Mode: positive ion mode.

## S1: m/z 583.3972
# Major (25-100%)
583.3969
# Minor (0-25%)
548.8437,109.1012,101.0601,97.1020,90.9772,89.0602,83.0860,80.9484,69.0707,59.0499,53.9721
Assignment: Tentative formulas, best first: C29H60O9P+ (69% of fragment height); C34H56NaO6+ (69% of fragment height); C31H60KO7+ (69% of fragment height). Top candidate: [M+H]+ of C29H59O9P. Assuming C29H60O9P+: fragments: 109.1012 C8H13+, 101.0601 C5H9O2+, 97.1020 C7H13+, 89.0602 C4H9O2+, 83.0860 C6H11+, 69.0707 C5H9+, 59.0499 C3H7O+. Retention 3663 s.

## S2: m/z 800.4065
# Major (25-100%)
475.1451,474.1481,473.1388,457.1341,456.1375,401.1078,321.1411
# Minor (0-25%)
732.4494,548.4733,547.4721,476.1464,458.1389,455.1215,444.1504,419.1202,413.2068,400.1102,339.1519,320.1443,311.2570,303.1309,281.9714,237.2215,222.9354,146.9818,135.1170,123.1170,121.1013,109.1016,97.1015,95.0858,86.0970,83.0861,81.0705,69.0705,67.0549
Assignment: Low-mass fragments fit 135.1170 C10H15+, 123.1170 C9H15+, 121.1013 C9H13+, 109.1016 C8H13+, 97.1015 C7H13+, 95.0858 C7H11+, 86.0970 C5H12N+, 83.0861 C6H11+, 81.0705 C6H9+, 69.0705 C5H9+, 67.0549 C5H7+. Retention 3663 s.

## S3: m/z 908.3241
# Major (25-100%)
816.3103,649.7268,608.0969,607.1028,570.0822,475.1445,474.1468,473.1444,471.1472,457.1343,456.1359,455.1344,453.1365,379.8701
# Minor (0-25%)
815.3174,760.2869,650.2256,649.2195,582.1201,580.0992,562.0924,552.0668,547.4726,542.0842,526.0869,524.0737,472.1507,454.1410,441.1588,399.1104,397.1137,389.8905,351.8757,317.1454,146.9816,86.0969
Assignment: Low-mass fragments fit 86.0969 C5H12N+. Possible markers: 86.0969 (leucine or isoleucine immonium). Retention 3663 s.

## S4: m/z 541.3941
# Major (25-100%)
117.0912 [C6H13O2+],101.0601 [C5H9O2+],59.0499 [C3H7O+]
# Minor (0-25%)
95.0859 [C7H11+],90.9772,89.0602 [C4H9O2+ (*COC(C)CO)],57.0343 [C3H5O+]
Assignment: [M+H]+ of C27H56O10, probably PPG (9), CC(O)COC(C)COC(C)COC(C)COC(C)COC(C)COC(C)COC(C)COC(C)CO. Retention 3665 s.
Chance of each structure for C27H56O10 [M+H]+: 71% PPG (9), CC(O)COC(C)COC(C)COC(C)COC(C)COC(C)COC(C)COC(C)COC(C)CO | 29% none of these

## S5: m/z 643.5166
# Major (25-100%)
518.4927 [C34H64NO2+],500.4828 [C34H62NO+],280.2633 [C18H34NO+],262.2528 [C18H32N+]
# Minor (0-25%)
501.4866,135.1166 [C10H15+],109.1015 [C8H13+],95.0860 [C7H11+],83.0861 [C6H11+],81.0704 [C6H9+],69.0705 [C5H9+],67.0549 [C5H7+],59.0498 [C3H7O+]
Assignment: [M+H]+ of C36H71N2O5P; a weak lead is CCCCCCCCCC=CCCC=CC(O)C(COP(=O)(O)CCN)NC(=O)CCCCCCCCCCCCCCC or something close to it. Retention 3665 s.
Chance of each structure for C36H71N2O5P [M+H]+: 28% CCCCCCCCCC=CCCC=CC(O)C(COP(=O)(O)CCN)NC(=O)CCCCCCCCCCCCCCC | 72% none of these

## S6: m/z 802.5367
# Major (25-100%)
619.4687 [C32H69NaO7P+],146.9817 [C2H5NaO4P+],86.0969 [C5H12N+]
# Minor (0-25%)
620.4742,597.4852,547.4721,477.1488,476.1478,475.1424,459.1336,457.1345,184.0740,135.1171 [C10H15+],121.1015 [C9H13+],109.1014 [C8H13+],95.0859 [C7H11+],93.0702 [C7H9+],83.0861 [C6H11+],81.0704 [C6H9+],69.0704 [C5H9+],67.0548 [C5H7+]
Assignment: Tentative composition C44H78NNaO8P+. Retention 3668 s.

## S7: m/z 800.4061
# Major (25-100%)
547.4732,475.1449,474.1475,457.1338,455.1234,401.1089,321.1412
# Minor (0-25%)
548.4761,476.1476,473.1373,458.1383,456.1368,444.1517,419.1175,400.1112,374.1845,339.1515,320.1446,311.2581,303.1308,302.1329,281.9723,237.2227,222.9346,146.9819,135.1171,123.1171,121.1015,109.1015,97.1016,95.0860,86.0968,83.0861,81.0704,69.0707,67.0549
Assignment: Low-mass fragments fit 135.1171 C10H15+, 123.1171 C9H15+, 121.1015 C9H13+, 109.1015 C8H13+, 97.1016 C7H13+, 95.0860 C7H11+, 86.0968 C5H12N+, 83.0861 C6H11+, 81.0704 C6H9+, 67.0549 C5H7+. Retention 3669 s.

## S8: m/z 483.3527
# Major (25-100%)
59.0499 [C3H7O+]
# Minor (0-25%)
121.1017 [C9H13+],117.0913 [C6H13O2+],101.0601 [C5H9O2+],97.1018 [C7H13+],95.0860 [C7H11+],90.9772,89.0604 [C4H9O2+],86.0969,83.0863 [C6H11+],81.0705 [C6H9+],57.0707 [C4H9+],57.0343 [C3H5O+]
Assignment: Likely PPG (8), CC(O)COC(C)COC(C)COC(C)COC(C)COC(C)COC(C)COC(C)CO or a close isomer (C24H50O9, [M+H]+). Likely class: Organooxygen compounds. Retention 3671 s.
Chance of each structure for C24H50O9 [M+H]+: 13% PPG (8), CC(O)COC(C)COC(C)COC(C)COC(C)COC(C)COC(C)COC(C)CO | 8% CC(O)COC(C)COC(C)COC(C)COCC(C)OCC(C)OCC(C)OCC(C)O | 79% none of these

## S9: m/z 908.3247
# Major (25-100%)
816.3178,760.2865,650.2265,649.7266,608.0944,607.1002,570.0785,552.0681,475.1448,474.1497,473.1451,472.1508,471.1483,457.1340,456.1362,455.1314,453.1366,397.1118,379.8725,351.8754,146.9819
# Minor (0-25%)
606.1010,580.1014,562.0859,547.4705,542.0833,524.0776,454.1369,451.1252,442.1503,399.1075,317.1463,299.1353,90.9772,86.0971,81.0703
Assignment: Low-mass fragments fit 86.0971 C5H12N+, 81.0703 C6H9+. Retention 3671 s.

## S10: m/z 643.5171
# Major (25-100%)
518.4927 [C34H64NO2+],500.4828 [C34H62NO+],262.2528 [C18H32N+]
# Minor (0-25%)
501.4858,280.2632 [C18H34NO+],263.2564,256.2639 [C16H34NO+],121.1014 [C9H13+],109.1017 [C8H13+],95.0859 [C7H11+],81.0704 [C6H9+],69.0706 [C5H9+],67.0549 [C5H7+],59.0498 [C3H7O+]
Assignment: [M+H]+ of C36H71N2O5P; a weak lead is CCCCCCCCCC=CCCC=CC(O)C(COP(=O)(O)CCN)NC(=O)CCCCCCCCCCCCCCC or something close to it. Retention 3671 s.
Chance of each structure for C36H71N2O5P [M+H]+: 28% CCCCCCCCCC=CCCC=CC(O)C(COP(=O)(O)CCN)NC(=O)CCCCCCCCCCCCCCC | 72% none of these

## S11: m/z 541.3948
# Major (25-100%)
59.0499 [C3H7O+]
# Minor (0-25%)
274.9537,117.0911 [C6H13O2+],101.0602 [C5H9O2+],90.9770,89.0602 [C4H9O2+ (*COC(C)CO)],57.0341 [C3H5O+]
Assignment: [M+H]+ of C27H56O10, probably PPG (9), CC(O)COC(C)COC(C)COC(C)COC(C)COC(C)COC(C)COC(C)COC(C)CO. Likely class: Organooxygen compounds. Retention 3671 s.
Chance of each structure for C27H56O10 [M+H]+: 71% PPG (9), CC(O)COC(C)COC(C)COC(C)COC(C)COC(C)COC(C)COC(C)COC(C)CO | 29% none of these

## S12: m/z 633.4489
# Major (25-100%)
438.7740,328.3490,311.2582 [C19H35O3+],90.9772,89.0600,78.9633,69.0710 [C5H9+],59.0498 [C3H7O+]
Assignment: Tentatively the lipid PA 31:1 (C34H65O8P, [M+H]+). This scan alone may not settle the call. Retention 3671 s.

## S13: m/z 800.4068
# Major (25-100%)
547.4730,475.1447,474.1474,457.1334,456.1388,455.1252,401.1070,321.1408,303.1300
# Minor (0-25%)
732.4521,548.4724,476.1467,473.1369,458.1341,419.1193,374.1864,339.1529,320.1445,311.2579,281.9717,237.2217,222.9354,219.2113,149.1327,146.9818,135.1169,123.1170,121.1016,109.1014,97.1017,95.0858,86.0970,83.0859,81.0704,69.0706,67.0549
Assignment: Low-mass fragments fit 149.1327 C11H17+, 135.1169 C10H15+, 123.1170 C9H15+, 121.1016 C9H13+, 109.1014 C8H13+, 97.1017 C7H13+, 95.0858 C7H11+, 86.0970 C5H12N+, 83.0859 C6H11+, 81.0704 C6H9+, 69.0706 C5H9+, 67.0549 C5H7+. Retention 3675 s.

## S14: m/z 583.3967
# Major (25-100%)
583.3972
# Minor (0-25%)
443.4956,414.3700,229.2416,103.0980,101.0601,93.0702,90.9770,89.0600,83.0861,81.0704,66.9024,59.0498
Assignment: Low-mass fragments fit 101.0601 C5H9O2+, 93.0702 C7H9+, 89.0600 C4H9O2+, 83.0861 C6H11+, 81.0704 C6H9+, 59.0498 C3H7O+. Retention 3675 s.

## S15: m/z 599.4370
# Major (25-100%)
101.0602 [C5H9O2+],59.0499 [C3H7O+]
# Minor (0-25%)
117.0914 [C6H13O2+],115.0757 [C6H11O2+],95.0860 [C7H11+],90.9772,89.0600 [C4H9O2+],81.0705 [C6H9+],57.0342 [C3H5O+]
Assignment: [M+H]+ of C30H62O11; a weak lead is CC(O)COC(C)COC(C)COC(C)COC(C)COCC(C)OCC(C)OCC(C)OCC(C)OCC(C)O or something close to it. Likely class: Organooxygen compounds. Retention 3675 s.
Chance of each structure for C30H62O11 [M+H]+: 30% PPG (10), CC(O)COC(C)COC(C)COC(C)COC(C)COC(C)COC(C)COC(C)COC(C)COC(C)CO | 13% CC(O)COC(C)COC(C)COC(C)COC(C)COCC(C)OCC(C)OCC(C)OCC(C)OCC(C)O | 57% none of these

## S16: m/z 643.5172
# Major (25-100%)
518.4935 [C34H64NO2+],500.4824 [C34H62NO+],262.2528 [C18H32N+]
# Minor (0-25%)
501.4863,280.2632 [C18H34NO+],109.1014 [C8H13+],95.0859 [C7H11+],83.0859 [C6H11+],81.0704 [C6H9+],69.0707 [C5H9+],67.0550 [C5H7+]
Assignment: [M+H]+ of C36H71N2O5P; a weak lead is CCCCCCCCCC=CCCC=CC(O)C(COP(=O)(O)CCN)NC(=O)CCCCCCCCCCCCCCC or something close to it. Likely class: Sphingolipids. Retention 3677 s.
Chance of each structure for C36H71N2O5P [M+H]+: 28% CCCCCCCCCC=CCCC=CC(O)C(COP(=O)(O)CCN)NC(=O)CCCCCCCCCCCCCCC | 72% none of these

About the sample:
Source: Bathymodiolus brooksi
Acquired on: Q Exactive
Preparation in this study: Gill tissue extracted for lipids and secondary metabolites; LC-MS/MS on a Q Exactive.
Material: gill tissue
Dataset: Bathymodiolus comp
Accession: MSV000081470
